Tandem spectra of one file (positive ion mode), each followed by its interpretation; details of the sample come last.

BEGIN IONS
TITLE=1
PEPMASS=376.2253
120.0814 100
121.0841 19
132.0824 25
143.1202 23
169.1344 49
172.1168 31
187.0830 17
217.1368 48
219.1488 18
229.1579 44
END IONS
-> Low-mass fragments fit 120.0814 C8H10N+. Commonly read as 120.0814 (phenylalanine immonium), though other structures fit. Ranked ion formulas (unconfirmed): C17H34N3O4S+, score 0.08. Observed at 246 s.

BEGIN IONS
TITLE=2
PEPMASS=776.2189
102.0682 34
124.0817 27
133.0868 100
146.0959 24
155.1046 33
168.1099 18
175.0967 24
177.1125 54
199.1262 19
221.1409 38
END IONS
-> No annotation. Observed at 385 s.

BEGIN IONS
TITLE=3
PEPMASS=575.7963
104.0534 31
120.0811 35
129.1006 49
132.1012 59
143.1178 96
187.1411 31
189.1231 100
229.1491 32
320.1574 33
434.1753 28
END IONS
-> Low-mass fragments fit 120.0811 C8H10N+. Commonly read as 120.0811 (phenylalanine immonium), though other structures fit. Observed at 281 s.

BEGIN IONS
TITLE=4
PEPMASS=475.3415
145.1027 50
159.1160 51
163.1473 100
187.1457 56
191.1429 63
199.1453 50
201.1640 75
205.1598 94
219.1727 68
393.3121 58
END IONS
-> Best ion formula, uncertain: C29H47O5+. Observed at 429 s.
Peaks: 145.1027: C11H13+; 159.1160: C12H15+; 163.1473: C12H19+; 191.1429: C13H19O+; 201.1640: C15H21+; 205.1598: C14H21O+

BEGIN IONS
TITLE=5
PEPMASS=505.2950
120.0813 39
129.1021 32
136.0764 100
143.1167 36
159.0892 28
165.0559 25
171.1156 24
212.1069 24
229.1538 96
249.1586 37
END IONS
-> Low-mass fragments fit 120.0813 C8H10N+. Commonly read as 120.0813 (phenylalanine immonium), though other structures fit. Observed at 263 s.

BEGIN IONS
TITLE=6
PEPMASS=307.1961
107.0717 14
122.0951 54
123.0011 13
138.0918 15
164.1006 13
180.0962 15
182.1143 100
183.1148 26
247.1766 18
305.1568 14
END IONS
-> Neutral losses: C2H4O2 to 247.1766. Observed at 345 s.

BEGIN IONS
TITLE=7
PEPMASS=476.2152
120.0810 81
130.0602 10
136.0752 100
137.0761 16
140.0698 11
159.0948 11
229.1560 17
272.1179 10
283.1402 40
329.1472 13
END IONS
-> Low-mass fragments fit 120.0810 C8H10N+. Commonly read as 120.0810 (phenylalanine immonium), though other structures fit. Observed at 284 s.

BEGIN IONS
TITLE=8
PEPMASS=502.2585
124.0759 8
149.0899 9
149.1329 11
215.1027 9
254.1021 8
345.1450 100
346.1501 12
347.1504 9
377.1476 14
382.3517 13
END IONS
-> Low-mass fragments fit 149.1329 C11H17+. Observed at 363 s.

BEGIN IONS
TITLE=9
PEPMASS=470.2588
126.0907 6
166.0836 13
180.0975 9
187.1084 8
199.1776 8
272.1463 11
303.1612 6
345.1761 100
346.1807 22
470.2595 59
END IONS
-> Best ion formula, uncertain: C33H32N3+. Possibly formed in the source. Some main peaks are unassigned, so the spectrum may be mixed. Observed at 307 s.

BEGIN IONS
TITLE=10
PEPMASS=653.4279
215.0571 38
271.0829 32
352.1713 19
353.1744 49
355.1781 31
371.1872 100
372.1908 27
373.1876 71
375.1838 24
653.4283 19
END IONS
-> Ranked ion formulas (unconfirmed): C35H62N2O7P+, score 0.09. Observed at 647 s.

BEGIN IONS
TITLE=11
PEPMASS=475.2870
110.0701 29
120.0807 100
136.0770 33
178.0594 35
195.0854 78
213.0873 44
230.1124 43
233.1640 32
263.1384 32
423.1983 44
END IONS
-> Best ion formula, uncertain: C25H39N4O5+. A better scan would help confirm this. Observed at 266 s.
Peaks: 110.0701: C5H8N3+; 120.0807: C8H10N+; 136.0770: C8H10NO+; 213.0873: C9H13N2O4+; 230.1124: C9H16N3O4+; 233.1640: C14H21N2O+; 263.1384: C14H19N2O3+

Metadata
Organism: Homo sapiens
MS platform: maXis
Study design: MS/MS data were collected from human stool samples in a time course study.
Material: stool
Method: maXis instrument, MS/MS
Dataset: Human Stool Study from Human Stool
Tags: Human, Time Course, Stool
